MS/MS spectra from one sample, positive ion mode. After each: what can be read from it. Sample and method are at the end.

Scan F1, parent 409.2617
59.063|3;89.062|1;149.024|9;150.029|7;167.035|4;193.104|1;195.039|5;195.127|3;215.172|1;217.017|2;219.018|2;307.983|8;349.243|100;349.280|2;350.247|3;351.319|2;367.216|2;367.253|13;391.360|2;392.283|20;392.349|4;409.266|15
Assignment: Mass differences fit C2H2O to 367.253, C2H4O2 to 349.243. No confident formula. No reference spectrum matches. RT 3.5 min.

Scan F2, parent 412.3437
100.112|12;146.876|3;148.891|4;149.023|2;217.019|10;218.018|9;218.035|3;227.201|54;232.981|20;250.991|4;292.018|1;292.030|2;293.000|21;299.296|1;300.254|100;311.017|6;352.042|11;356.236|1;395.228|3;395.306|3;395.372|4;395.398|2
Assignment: Small ions: 100.112 C6H14N+. Formula candidates: C24H46NO4+ 0.13. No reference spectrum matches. RT 3.6 min.

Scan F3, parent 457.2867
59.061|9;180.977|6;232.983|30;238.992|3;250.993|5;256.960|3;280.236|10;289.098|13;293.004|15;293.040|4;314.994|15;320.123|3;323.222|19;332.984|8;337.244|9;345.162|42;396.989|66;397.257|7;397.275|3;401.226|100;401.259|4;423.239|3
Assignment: Mass differences fit C4H8 to 401.226. Small ions: 59.061 C2H7N2+. No confident formula. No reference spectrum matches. RT 3.8 min.

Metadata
Source: Homo sapiens
Method: QTOF positive mode
Treatment: electroconvulsive therapy
Material: blood plasma
Time: baseline before first ECT
Clinical group: treatment-resistant depression
Title: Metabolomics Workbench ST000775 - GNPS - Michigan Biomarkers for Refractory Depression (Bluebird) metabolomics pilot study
